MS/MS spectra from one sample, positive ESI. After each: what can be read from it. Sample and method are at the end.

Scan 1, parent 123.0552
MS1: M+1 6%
Big peaks [20-100%]: 123.055 [C6H7N2O+ (precursor)] 80.050 [C5H6N+ (HNCO lost)]. Mid-size peaks [5-20%]: 96.045 [C5H6NO+ (HCN lost)] 92.002 53.039 [C4H5+ (C2H2N2O lost)]. Small peaks [0-5%]: 78.034 [C5H4N+ (CH3NO lost)] 95.060 [C5H7N2+ (CO lost)] 79.894.
Annotation: Likely Nicotinamide, NC(=O)c1cccnc1 or a close isomer (C6H6N2O, [M+H]+). Class: Pyridines and derivatives. Confidence 0.77. Retention time: 4.2 min. Energy setting: 53.
Candidates for C6H6N2O [M+H]+, with the chance of each: 0.45 Nicotinamide, NC(=O)c1cccnc1; 0.55 none of these

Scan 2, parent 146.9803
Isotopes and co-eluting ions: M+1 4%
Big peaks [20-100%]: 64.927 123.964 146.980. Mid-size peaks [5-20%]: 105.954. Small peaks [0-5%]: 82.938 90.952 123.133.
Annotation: Likely inorganic or metal-containing ion. Confidence 0.80. Retention time: 4.1 min. Energy setting: 53.

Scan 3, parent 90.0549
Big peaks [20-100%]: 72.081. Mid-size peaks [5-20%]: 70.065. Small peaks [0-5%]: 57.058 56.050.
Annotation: Ion formula C3H8NO2+; adduct and structure open. Some main peaks are unassigned, so the spectrum may be mixed. The spectrum may be mixed. Retention time: 4.3 min. Energy setting: 53.

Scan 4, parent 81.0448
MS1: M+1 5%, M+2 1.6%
Big peaks [20-100%]: 54.034 [C3H4N+ (HCN lost)] 81.045 [C4H5N2+ (precursor)] 53.998. Small peaks [0-5%]: 56.042 76.962.
Annotation: Tentative composition C4H5N2+. Confidence 0.77. Retention time: 4.2 min. Energy setting: 53.
Candidates for C4H4N2 [M+H]+, with the chance of each: 0.33 Pyrimidine, c1cncnc1; 0.07 Pyrazine, c1cnccn1; 0.03 Pyridazine, c1ccnnc1; 0.57 none of these

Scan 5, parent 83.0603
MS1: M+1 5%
Big peaks [20-100%]: 56.050 [C3H6N+ (HCN lost)] 80.035 63.981 50.081.
Annotation: C4H7N2+; most likely C4H6N2 as [M+H]+. No structure assigned. Confidence 0.79. Retention time: 4.3 min. Energy setting: 53.
Candidates for C4H6N2 [M+H]+, with the chance of each: 0.37 Fomepizole, Cc1cn[nH]c1; 0.06 1-Methylimidazole, Cn1ccnc1; 0.57 none of these

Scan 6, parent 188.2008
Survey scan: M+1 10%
Big peaks [20-100%]: 76.076 [C3H10NO+ (C8H16 lost)] 58.065 [C3H8N+ (C8H18O lost)] 57.070 [C4H9+ (C7H17NO lost)] 188.201 [C11H26NO+ (precursor)] 64.928 71.086 [C5H11+ (C6H15NO lost)] 92.002 146.981 123.964. Mid-size peaks [5-20%]: 53.002.
Annotation: Tentatively CCCCC(CC)COCCCN (C11H25NO, [M+H]+). Confidence 0.51. Retention time: 4.2 min. Energy setting: 53.
Candidates for C11H25NO [M+H]+, with the chance of each: 0.51 CCCCC(CC)COCCCN; 0.07 3-(octan-3-ylamino)propan-1-ol, CCCCCC(CC)NCCCO; 0.06 CCCCCC(CC)NCC(C)O (in silico); 0.36 none of these

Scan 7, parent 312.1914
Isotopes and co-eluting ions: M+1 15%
Big peaks [20-100%]: 70.065 [C4H8N+] 110.097 [C7H12N+] 312.192 [C15H26N3O4+ (precursor)] 167.118 [C9H15N2O+ (C6H11NO3 lost)]. Mid-size peaks [5-20%]: 215.140 [C10H19N2O3+ (C5H7NO lost)] 169.133 [C9H17N2O+ (C6H9NO3 lost)] 138.092 [C8H12NO+ (C7H14N2O3 lost)]. Small peaks [0-5%]: 72.081 [C4H10N+] 92.001 290.251.
Annotation: Tentative composition C15H26N3O4+. Confidence 0.50. Retention time: 4.1 min. Energy setting: 53.
Candidates for C15H25N3O4 [M+H]+, with the chance of each: 0.21 Pro-Pro-Val, CC(C)C(NC(=O)C1CCCN1C(=O)C1CCCN1)C(=O)O; 0.79 none of these

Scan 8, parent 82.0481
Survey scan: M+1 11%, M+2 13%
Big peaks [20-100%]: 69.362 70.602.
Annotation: Ion formula C4H5N2+; adduct and structure open. The selected precursor is its M+1 isotope peak. Retention time: 4.0 min. Energy setting: 53.

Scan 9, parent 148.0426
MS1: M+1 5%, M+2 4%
Big peaks [20-100%]: 58.995 [C2H3S+ (C3H7NO2 lost)] 85.011 [C4H5S+ (CH5NO2 lost)] 148.043 [C5H10NO2S+ (precursor)] 131.016 [C5H7O2S+ (NH3 lost)] 102.037 [C4H8NS+ (CH2O2 lost)]. Mid-size peaks [5-20%]: 86.990 [C3H3OS+ (C2H7NO lost)] 76.022 [C2H6NS+ (C3H4O2 lost)] 105.001 [C3H5O2S+ (C2H5N lost)] 92.004 57.987.
Annotation: Likely 2-methyl-1,3-thiazolidine-4-carboxylic acid, CC1NC(C(=O)O)CS1 (C5H9NO2S, [M+H]+). Class: Carboxylic acids and derivatives. Confidence 0.71. Retention time: 4.3 min. Energy setting: 53.
Candidates for C5H9NO2S [M+H]+, with the chance of each: 0.71 2-methyl-1,3-thiazolidine-4-carboxylic acid, CC1NC(C(=O)O)CS1; 0.29 none of these

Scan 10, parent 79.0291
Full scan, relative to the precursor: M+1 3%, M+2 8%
Big peaks [20-100%]: 52.019 [C3H2N+ (HCN lost)]. Mid-size peaks [5-20%]: 79.029 [C4H3N2+ (precursor)] 71.706 52.284.
Annotation: C4H3N2+; most likely C4H2N2 as [M+H]+. No structure assigned. This scan alone may not settle the call. Confidence 0.78. Retention time: 4.2 min. Energy setting: 53.

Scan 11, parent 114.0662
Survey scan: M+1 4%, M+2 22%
Big peaks [20-100%]: 114.066 [C4H8N3O+ (precursor)]. Mid-size peaks [5-20%]: 86.071 [C3H8N3+ (CO lost)]. Small peaks [0-5%]: 104.082 66.004.
Annotation: C4H8N3O+; most likely C4H7N3O as [M+H]+. No structure assigned. Confidence 0.83. Retention time: 4.2 min. Energy setting: 53.
Candidates for C4H7N3O [M+H]+, with the chance of each: 0.27 Creatinine, CN1CC(=O)NC1=N; 0.73 none of these

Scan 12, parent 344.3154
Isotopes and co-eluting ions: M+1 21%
Big peaks [20-100%]: 344.316 [C20H42NO3+ (precursor)] 60.045 [C2H6NO+] 300.289 [C18H38NO2+ (C2H4O lost)]. Mid-size peaks [5-20%]: 88.076 [C4H10NO+] 56.050 [C3H6N+] 55.055 [C4H7+] 282.279 [C18H36NO+ (C2H6O2 lost)] 57.070 [C4H9+]. Small peaks [0-5%]: 67.054 [C5H7+] 69.070 [C5H9+].
Annotation: Tentative composition C20H42NO3+. Confidence 0.74. Retention time: 4.3 min. Energy setting: 53.
Candidates for C20H41NO3 [M+H]+, with the chance of each: 0.07 4-(hydroxymethyl)-2-methyl-6-tetradecyl-1,3-oxazinan-5-ol, CCCCCCCCCCCCCCC1OC(C)NC(CO)C1O; 0.93 none of these

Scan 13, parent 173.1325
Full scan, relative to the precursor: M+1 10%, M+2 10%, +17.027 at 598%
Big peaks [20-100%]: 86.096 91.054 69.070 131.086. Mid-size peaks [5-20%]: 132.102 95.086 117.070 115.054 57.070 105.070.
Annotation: Neutral losses: C3H6 to 131.086, C4H8 to 117.070, C6H6 to 95.086. By mass alone: 131.086 C10H11+, 117.070 C9H9+, 115.054 C9H7+, 105.070 C8H9+, 95.086 C7H11+, 91.054 C7H7+, 69.070 C5H9+. Retention time: 4.1 min. Energy setting: 53.

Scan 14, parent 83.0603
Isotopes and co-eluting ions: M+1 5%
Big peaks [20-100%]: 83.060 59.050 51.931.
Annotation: Ion formula C4H7N2+; adduct and structure open. This scan alone may not settle the call. Retention time: 4.3 min. Energy setting: 53.

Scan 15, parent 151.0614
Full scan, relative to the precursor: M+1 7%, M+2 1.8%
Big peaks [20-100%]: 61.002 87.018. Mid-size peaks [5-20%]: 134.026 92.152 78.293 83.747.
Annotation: Ion formula C6H7N4O+; adduct and structure open. This scan alone may not settle the call. Some main peaks are unassigned, so the spectrum may be mixed. Retention time: 4.0 min. Energy setting: 53.

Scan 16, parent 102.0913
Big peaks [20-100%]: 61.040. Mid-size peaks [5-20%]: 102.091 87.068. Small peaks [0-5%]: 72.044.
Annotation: Tentative composition C5H12NO+. Some main peaks are unassigned, so the spectrum may be mixed. The spectrum may be mixed. Retention time: 4.0 min. Energy setting: 53.

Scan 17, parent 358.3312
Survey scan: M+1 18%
Big peaks [20-100%]: 358.331 [C21H44NO3+ (precursor)] 60.045 [C2H6NO+] 300.290 [C18H38NO2+ (C3H6O lost)] 58.065 [C3H8N+] 92.005. Mid-size peaks [5-20%]: 56.050 [C3H6N+] 67.054 [C5H7+] 92.000 150.163 94.083.
Annotation: Tentative composition C21H44NO3+. Confidence 0.60. Retention time: 4.3 min. Energy setting: 53.

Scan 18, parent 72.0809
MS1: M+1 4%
Big peaks [20-100%]: 72.081 [C4H10N+ (precursor)] 57.058 56.050 [C3H6N+ (CH4 lost)]. Small peaks [0-5%]: 70.065 58.651 51.101 56.492 66.172 51.697 50.207.
Annotation: Ion formula C4H10N+; adduct and structure open. May be an in-source fragment. Confidence 1.00. Retention time: 4.2 min. Energy setting: 53.

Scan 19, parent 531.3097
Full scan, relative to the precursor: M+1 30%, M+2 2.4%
Big peaks [20-100%]: 496.273 [C26H42NO6S+ (H2O + NH3 lost)] 126.022 [C2H8NO3S+] 531.309 [C26H47N2O7S+ (precursor)] 91.054 [C7H7+] 514.284 [C26H44NO7S+ (NH3 lost)] 105.070 [C8H9+] 81.070 [C6H9+] 67.054 [C5H7+] 79.054 [C6H7+]. Mid-size peaks [5-20%]: 95.086 [C7H11+].
Annotation: Tentative composition C26H47N2O7S+. This spectrum alone may not be enough to confirm it. Confidence 0.70. Retention time: 4.1 min. Energy setting: 53.
Candidates for C26H43NO7S [M+NH4]+, with the chance of each: 0.09 CC(CCC(=O)NCCS(=O)(=O)O)C1CCC2C3C(=O)C(O)C4CC(O)CCC4(C)C3CCC12C (in silico); 0.09 7-oxo-taurodeoxycholate, CC(CCC(=O)NCCS(=O)(=O)O)C1CCC2C3C(=O)CC4CC(O)CCC4(C)C3CC(O)C12C; 0.82 none of these

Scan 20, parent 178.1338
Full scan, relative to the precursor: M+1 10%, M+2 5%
Big peaks [20-100%]: 178.134 [C10H16N3+ (precursor)]. Mid-size peaks [5-20%]: 137.046. Small peaks [0-5%]: 135.091 [C8H11N2+ (C2H5N lost)] 108.081 [C7H10N+ (C3H6N2 lost)] 70.065 [C4H8N+ (C6H8N2 lost)] 176.118 137.108 [C8H13N2+ (C2H3N lost)] 67.054 [C5H7+ (C5H9N3 lost)] 123.092 [C7H11N2+ (C3H5N lost)] 119.035.
Annotation: Tentative composition C10H16N3+. This scan alone may not settle the call. Confidence 0.80. Retention time: 4.3 min. Energy setting: 53.

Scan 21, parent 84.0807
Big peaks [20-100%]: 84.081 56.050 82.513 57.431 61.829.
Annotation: Ion formula C5H10N+; adduct and structure open. This scan alone may not settle the call. The spectrum may be mixed. Retention time: 4.3 min. Energy setting: 53.

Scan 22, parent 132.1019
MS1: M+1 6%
Big peaks [20-100%]: 86.097 [C5H12N+ (CH2O2 lost)]. Mid-size peaks [5-20%]: 72.081 [C4H10N+ (C2H4O2 lost)] 87.044 [C4H7O2+ (C2H7N lost)] 132.102 [C6H14NO2+ (precursor)] 98.016 98.095 87.074.
Annotation: [M+H]+ of C6H13NO2; a weak lead is Leucine, CC(C)CC(N)C(=O)O or something close to it. Class: Carboxylic acids and derivatives. Confidence 0.53. Retention time: 4.3 min. Energy setting: 53.
Candidates for C6H13NO2 [M+H]+, with the chance of each: 0.28 Leucine, CC(C)CC(N)C(=O)O; 0.09 Isoleucine, CCC(C)C(N)C(=O)O; 0.63 none of these

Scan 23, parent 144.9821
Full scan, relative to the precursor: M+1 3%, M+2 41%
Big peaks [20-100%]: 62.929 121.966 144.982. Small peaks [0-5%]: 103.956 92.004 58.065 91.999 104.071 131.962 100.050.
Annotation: Likely inorganic or metal-containing ion. Confidence 0.80. Retention time: 4.1 min. Energy setting: 53.

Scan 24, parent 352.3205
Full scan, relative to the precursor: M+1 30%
Big peaks [20-100%]: 72.081 [C4H10N+] 352.321 [C22H42NO2+ (precursor)] 67.054 [C5H7+]. Mid-size peaks [5-20%]: 90.091 [C4H12NO+] 81.070 [C6H9+] 70.065 [C4H8N+] 69.070 [C5H9+] 79.054 [C6H7+] 55.055 [C4H7+] 152.885.
Annotation: [M+H]+ of C22H41NO2; a weak lead is 2-(dimethylamino)ethyl (9Z,12Z)-octadeca-9,12-dienoate, CCCCCC=CCC=CCCCCCCCC(=O)OCCN(C)C or something close to it. Class: Fatty Acyls. Confidence 0.55. Retention time: 4.2 min. Energy setting: 53.
Candidates for C22H41NO2 [M+H]+, with the chance of each: 0.55 2-(dimethylamino)ethyl (9Z,12Z)-octadeca-9,12-dienoate, CCCCCC=CCC=CCCCCCCCC(=O)OCCN(C)C; 0.05 N-(1-hydroxybutan-2-yl)octadeca-9,12-dienamide, CCCCCC=CCC=CCCCCCCCC(=O)NC(CC)CO; 0.40 none of these

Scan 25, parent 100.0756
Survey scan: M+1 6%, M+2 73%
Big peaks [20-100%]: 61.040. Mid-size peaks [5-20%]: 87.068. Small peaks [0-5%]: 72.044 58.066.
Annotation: Tentative composition C5H10NO+. Some main peaks are unassigned, so the spectrum may be mixed. Retention time: 4.4 min. Energy setting: 53.

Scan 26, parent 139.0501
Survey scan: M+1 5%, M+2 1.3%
Big peaks [20-100%]: 139.050 [C6H7N2O2+ (precursor)] 121.040 [C6H5N2O+ (H2O lost)] 93.045 [C5H5N2+ (CH2O2 lost)] 66.034 [C4H4N+ (C2H3NO2 lost)] 95.060 [C5H7N2+ (CO2 lost)]. Mid-size peaks [5-20%]: 98.060 92.110 109.086. Small peaks [0-5%]: 128.992.
Annotation: Likely Urocanic acid, O=C(O)C=Cc1cnc[nH]1 or a close isomer (C6H6N2O2, [M+H]+). Class: Azoles. Confidence 0.73. Retention time: 4.3 min. Energy setting: 53.
Candidates for C6H6N2O2 [M+H]+, with the chance of each: 0.40 Urocanic acid, O=C(O)C=Cc1cnc[nH]1; 0.60 none of these

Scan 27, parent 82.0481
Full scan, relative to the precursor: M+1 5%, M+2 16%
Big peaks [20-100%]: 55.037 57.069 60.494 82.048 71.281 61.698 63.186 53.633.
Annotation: Ion formula C4H5N2+; adduct and structure open. The selected precursor is its M+1 isotope peak. Retention time: 4.4 min. Energy setting: 53.

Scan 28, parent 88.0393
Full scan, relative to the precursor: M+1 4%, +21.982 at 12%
Big peaks [20-100%]: 71.013 [C3H3O2+ (NH3 lost)] 88.039 [C3H6NO2+ (precursor)]. Mid-size peaks [5-20%]: 70.065 79.017 70.877 58.965.
Annotation: Ion formula C3H6NO2+; adduct and structure open. This scan alone may not settle the call. Confidence 0.98. Retention time: 4.0 min. Energy setting: 53.

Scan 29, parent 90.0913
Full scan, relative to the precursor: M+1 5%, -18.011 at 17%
Big peaks [20-100%]: 72.081 [C4H10N+ (H2O lost)] 90.091 [C4H12NO+ (precursor)]. Mid-size peaks [5-20%]: 70.065. Small peaks [0-5%]: 57.058 56.050.
Annotation: Likely Dimethylethanolamine, CN(C)CCO (C4H11NO, [M+H]+). Class: Organonitrogen compounds. Confidence 0.77. Retention time: 4.2 min. Energy setting: 53.
Candidates for C4H11NO [M+H]+, with the chance of each: 0.77 Dimethylethanolamine, CN(C)CCO; 0.23 none of these

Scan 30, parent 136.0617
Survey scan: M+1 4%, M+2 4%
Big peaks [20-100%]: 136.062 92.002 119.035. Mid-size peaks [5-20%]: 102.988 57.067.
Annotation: Tentative composition C5H6N5+. May be an in-source fragment. Retention time: 4.2 min. Energy setting: 53.

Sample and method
Source: Mus musculus
Acquired on: Thermo Q Exactive Orbitrap
Study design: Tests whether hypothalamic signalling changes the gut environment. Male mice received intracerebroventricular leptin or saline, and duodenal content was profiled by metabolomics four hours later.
Treatment: vehicle (saline)
Material: duodenum intestinal content
Time: 4 h after injection
Run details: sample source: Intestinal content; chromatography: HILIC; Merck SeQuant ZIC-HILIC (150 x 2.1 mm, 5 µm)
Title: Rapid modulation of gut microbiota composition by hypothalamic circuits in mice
